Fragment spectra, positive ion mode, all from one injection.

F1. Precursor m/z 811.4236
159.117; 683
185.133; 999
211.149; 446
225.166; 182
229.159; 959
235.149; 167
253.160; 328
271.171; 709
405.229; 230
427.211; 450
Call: Fragments with one fitting formula: 159.117 C12H15+. Elutes at 261 s.

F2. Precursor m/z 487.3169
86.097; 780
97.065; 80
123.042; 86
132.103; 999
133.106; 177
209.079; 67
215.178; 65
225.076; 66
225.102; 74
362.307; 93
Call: Fragments with one fitting formula: 132.103 C6H14NO2+, 97.065 C6H9O+, 86.097 C5H12N+. Possible markers: 86.097 (leucine or isoleucine immonium). Elutes at 270 s.

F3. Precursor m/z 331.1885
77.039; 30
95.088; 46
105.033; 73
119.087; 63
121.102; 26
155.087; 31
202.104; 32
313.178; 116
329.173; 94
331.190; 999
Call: Ion C18H28NaO4+, likely [M+Na]+ of C18H28O4; structure open. Estimated probability 0.74. Elutes at 229 s.
Peak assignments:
77.039 C6H5+
105.033 C7H5O+
119.087 C9H11+
121.102 C9H13+
155.087 C12H11+
313.178 C18H26NaO3+ (loss of H2O)
331.190 precursor

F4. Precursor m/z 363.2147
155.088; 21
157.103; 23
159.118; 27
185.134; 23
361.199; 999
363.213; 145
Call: Ion formula probably C19H32NaO5+. Elutes at 230 s.

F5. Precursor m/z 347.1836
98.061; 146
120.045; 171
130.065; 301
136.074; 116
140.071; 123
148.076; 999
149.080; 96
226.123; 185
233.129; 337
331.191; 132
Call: Fragments with one fitting formula: 140.071 C7H10NO2+, 98.061 C5H8NO+. Elutes at 220 s.

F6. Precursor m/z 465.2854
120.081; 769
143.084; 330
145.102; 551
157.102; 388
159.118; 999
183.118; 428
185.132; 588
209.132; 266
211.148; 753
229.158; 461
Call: Fragments with one fitting formula: 159.118 C12H15+, 157.102 C12H13+, 145.102 C11H13+, 120.081 C8H10N+. Possible markers: 120.081 (phenylalanine immonium). Elutes at 263 s.

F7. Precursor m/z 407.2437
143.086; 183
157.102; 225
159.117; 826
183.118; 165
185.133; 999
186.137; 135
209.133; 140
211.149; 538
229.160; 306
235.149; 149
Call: Tentatively CC(CCO)C(=O)OC1CCC=C2C=CC(C)C(CCC3CC(O)CC(=O)O3)C21 or a related isomer (C23H34O6, [M+H]+). Estimated probability 0.50. Elutes at 250 s.
Peak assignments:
143.086 C11H11+
157.102 C12H13+
159.117 C12H15+
183.118 C14H15+
185.133 C14H17+
209.133 C16H17+
211.149 C16H19+
229.160 C16H21O+

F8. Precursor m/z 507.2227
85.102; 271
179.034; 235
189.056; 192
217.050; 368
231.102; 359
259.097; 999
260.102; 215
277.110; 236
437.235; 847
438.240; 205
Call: Ion formula probably C26H35O10+. Estimated probability 0.83. Elutes at 271 s.
Peak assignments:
85.102 C6H13+
179.034 C9H7O4+
189.056 C11H9O3+
217.050 C12H9O4+
231.102 C14H15O3+
259.097 C15H15O4+

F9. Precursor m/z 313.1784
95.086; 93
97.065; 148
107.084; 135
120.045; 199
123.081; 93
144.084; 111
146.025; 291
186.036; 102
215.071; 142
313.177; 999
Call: Ion formula probably C18H26NaO3+. Elutes at 254 s.

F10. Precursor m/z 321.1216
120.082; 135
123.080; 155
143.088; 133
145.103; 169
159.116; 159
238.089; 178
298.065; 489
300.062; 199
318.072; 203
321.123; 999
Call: Not annotated. Elutes at 214 s.

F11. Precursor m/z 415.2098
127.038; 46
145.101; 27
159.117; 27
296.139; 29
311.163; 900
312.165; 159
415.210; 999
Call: Ion C22H32NaO6+, likely [M+Na]+ of C22H32O6; structure open. Estimated probability 0.85. Elutes at 242 s.
Peak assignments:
311.163 C18H24NaO3+
415.210 precursor

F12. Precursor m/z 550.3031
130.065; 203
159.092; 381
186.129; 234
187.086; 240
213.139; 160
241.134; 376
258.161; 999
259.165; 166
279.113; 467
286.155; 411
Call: Tentatively Psegynamide A, CC(C)C(NC(=O)C(N)Cc1c[nH]c2ccccc12)C(=O)NC(C(=O)NC(Cc1ccccc1)C(=O)O)C(C)C or a related isomer (C30H39N5O5, [M+H]+). Likely class: Polypeptides. Estimated probability 0.52. Elutes at 223 s.
Peak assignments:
130.065 C9H8N+
159.092 C10H11N2+
186.129 C13H16N+
187.086 C11H11N2O+
213.139 C14H17N2+
241.134 C15H17N2O+
258.161 C15H20N3O+
279.113 C17H15N2O2+
286.155 C16H20N3O2+
Ranked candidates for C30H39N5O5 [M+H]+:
52% Psegynamide A, CC(C)C(NC(=O)C(N)Cc1c[nH]c2ccccc12)C(=O)NC(C(=O)NC(Cc1ccccc1)C(=O)O)C(C)C
3% CC(C)C(N)C(=O)NC(Cc1c[nH]c2ccccc12)C(=O)NC(C(=O)NC(Cc1ccccc1)C(=O)O)C(C)C (in silico)
45% none of these

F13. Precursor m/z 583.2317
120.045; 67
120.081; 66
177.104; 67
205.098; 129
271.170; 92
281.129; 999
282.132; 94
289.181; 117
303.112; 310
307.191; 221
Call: Likely cyclopeptine, CN1C(=O)c2ccccc2NC(=O)C1Cc1ccccc1 (C17H16N2O2, [2M+Na]+). This ion alone may not settle the call. Estimated probability 0.70. Elutes at 219 s.
Peak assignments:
120.045 C7H6NO+
120.081 C8H10N+ phenylalanine immonium
177.104 C10H13N2O+
205.098 C11H13N2O2+ (*CC1C(=O)Nc2ccccc2C(=O)N1C)
271.170 C18H23O2+
281.129 C17H17N2O2+
289.181 C18H25O3+
303.112 C17H16N2NaO2+

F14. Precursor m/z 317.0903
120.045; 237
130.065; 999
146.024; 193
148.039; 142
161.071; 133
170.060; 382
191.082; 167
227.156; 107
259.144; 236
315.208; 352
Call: Tentatively cyclopenin, CN1C(=O)c2ccccc2N=C(O)C12OC2c1ccccc1 (C17H14N2O3, [M+Na]+). This ion alone may not settle the call. Estimated probability 0.68. Elutes at 216 s.
Peak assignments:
120.045 C7H6NO+
130.065 C9H8N+
148.039 C8H6NO2+
161.071 C9H9N2O+
170.060 C11H8NO+
191.082 C10H11N2O2+

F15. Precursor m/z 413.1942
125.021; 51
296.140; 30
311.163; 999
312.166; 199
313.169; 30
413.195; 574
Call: Ion C22H30NaO6+, likely [M+Na]+ of C22H30O6; structure open. Estimated probability 0.81. Elutes at 251 s.
Peak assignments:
125.021 C4H6NaO3+
311.163 C18H24NaO3+
413.195 precursor

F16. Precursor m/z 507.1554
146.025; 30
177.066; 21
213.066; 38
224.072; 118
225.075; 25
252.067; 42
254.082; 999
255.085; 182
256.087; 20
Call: The ion at 254.082 would be the monomer if this is a proton-bound dimer. Ranked ion formulas (unconfirmed): C22H27N4O8S+ 0.11. Elutes at 210 s.

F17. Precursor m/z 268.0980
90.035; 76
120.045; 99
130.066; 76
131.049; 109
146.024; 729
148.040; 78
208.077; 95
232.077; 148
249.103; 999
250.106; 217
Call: Ion formula probably C16H14NO3+. Much of the strong signal is not assigned to this ion. Elutes at 214 s.

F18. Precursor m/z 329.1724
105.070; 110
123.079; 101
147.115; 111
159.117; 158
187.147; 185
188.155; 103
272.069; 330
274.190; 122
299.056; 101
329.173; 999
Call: Ion formula probably C18H26NaO4+. This ion alone may not settle the call. Elutes at 237 s.

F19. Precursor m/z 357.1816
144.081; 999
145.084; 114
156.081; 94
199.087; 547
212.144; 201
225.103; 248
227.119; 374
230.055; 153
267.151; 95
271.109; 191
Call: Ranked ion formulas (unconfirmed): C20H25N2O4+ 0.64. Top candidate: [M+H]+ of C20H24N2O4. If C20H25N2O4+: main product ions: 271.109 C15H15N2O3+, 267.151 C17H19N2O+, 227.119 C14H15N2O+, 225.103 C14H13N2O+, 212.144 C15H18N+, 199.087 C12H11N2O+, 156.081 C11H10N+, 144.081 C10H10N+. Elutes at 217 s.

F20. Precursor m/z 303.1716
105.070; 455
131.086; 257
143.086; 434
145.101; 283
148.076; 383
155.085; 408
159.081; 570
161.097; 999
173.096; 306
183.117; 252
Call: Fragments with one fitting formula: 145.101 C11H13+, 143.086 C11H11+, 131.086 C10H11+, 105.070 C8H9+. Ranked ion formulas (unconfirmed): C17H23N2O3+ 0.25. Elutes at 231 s.

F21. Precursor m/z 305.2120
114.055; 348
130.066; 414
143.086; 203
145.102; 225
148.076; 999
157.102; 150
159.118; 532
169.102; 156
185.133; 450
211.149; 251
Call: Ion formula probably C19H29O3+. Much of the strong signal is not assigned to this ion. Elutes at 230 s.

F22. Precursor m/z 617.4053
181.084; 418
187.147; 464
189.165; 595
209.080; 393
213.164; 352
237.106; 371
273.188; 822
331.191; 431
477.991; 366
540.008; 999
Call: Not annotated. Elutes at 236 s.

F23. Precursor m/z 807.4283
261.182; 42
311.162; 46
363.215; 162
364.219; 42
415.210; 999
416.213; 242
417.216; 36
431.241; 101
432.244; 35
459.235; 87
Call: Ion C44H64NaO12+, likely [2M+Na]+ of C22H32O6; structure open. This ion alone may not settle the call. Estimated probability 0.73. Elutes at 243 s.
Peak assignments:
261.182 C15H26NaO2+
311.162 C18H24NaO3+
363.215 C19H32NaO5+
415.210 C22H32NaO6+
431.241 C23H36NaO6+

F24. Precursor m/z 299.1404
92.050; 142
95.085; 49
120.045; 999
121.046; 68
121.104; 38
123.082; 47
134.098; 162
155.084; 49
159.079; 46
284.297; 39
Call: Ion C17H19N2O3+, likely [M+H]+ of C17H18N2O3; structure open. Estimated probability 0.80. Elutes at 281 s.
Peak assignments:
92.050 C6H6N+
95.085 C7H11+
120.045 C7H6NO+
134.098 C9H12N+

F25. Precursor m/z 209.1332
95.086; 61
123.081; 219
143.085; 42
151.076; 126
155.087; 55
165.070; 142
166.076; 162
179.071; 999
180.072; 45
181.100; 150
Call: Ion formula probably C16H17+. The call may need more than this one scan. Much of the strong signal is not assigned to this ion. Elutes at 258 s.

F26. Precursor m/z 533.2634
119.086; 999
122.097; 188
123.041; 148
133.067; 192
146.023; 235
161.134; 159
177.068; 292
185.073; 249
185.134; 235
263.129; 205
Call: Fragments with one fitting formula: 161.134 C12H17+, 122.097 C8H12N+, 119.086 C9H11+. Elutes at 273 s.

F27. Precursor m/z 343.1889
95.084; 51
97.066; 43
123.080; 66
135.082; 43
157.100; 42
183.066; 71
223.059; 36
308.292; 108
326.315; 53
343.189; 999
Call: No annotation. Elutes at 248 s.

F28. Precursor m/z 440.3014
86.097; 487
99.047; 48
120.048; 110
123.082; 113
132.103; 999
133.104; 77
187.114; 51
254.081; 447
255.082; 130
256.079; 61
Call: Ion formula probably C24H42NO6+. Estimated probability 0.86. Elutes at 208 s.
Peak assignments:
86.097 C5H12N+
132.103 C6H14NO2+

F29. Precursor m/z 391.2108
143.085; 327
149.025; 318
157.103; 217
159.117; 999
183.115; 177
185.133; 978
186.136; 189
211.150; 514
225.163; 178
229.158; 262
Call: Ion formula probably C22H31O6+. This ion alone may not settle the call. Estimated probability 0.64. Elutes at 238 s.
Peak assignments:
143.085 C11H11+
157.103 C12H13+
159.117 C12H15+
185.133 C14H17+
211.150 C16H19+

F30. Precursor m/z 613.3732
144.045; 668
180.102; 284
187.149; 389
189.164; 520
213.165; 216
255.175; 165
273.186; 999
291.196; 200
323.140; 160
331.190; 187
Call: No confident match or formula. Elutes at 227 s.

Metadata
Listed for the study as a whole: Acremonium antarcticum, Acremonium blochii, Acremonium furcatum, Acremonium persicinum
Acquired on: impact HD
Preparation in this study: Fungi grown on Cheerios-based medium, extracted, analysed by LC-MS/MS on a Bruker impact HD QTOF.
Study design: Fungal isolates from a culture collection were grown on a Cheerios-based medium and profiled by LC-MS/MS for molecular networking. The runs include many fungal isolates, medium-only Cheerios controls, blanks and pooled QC.
Sample: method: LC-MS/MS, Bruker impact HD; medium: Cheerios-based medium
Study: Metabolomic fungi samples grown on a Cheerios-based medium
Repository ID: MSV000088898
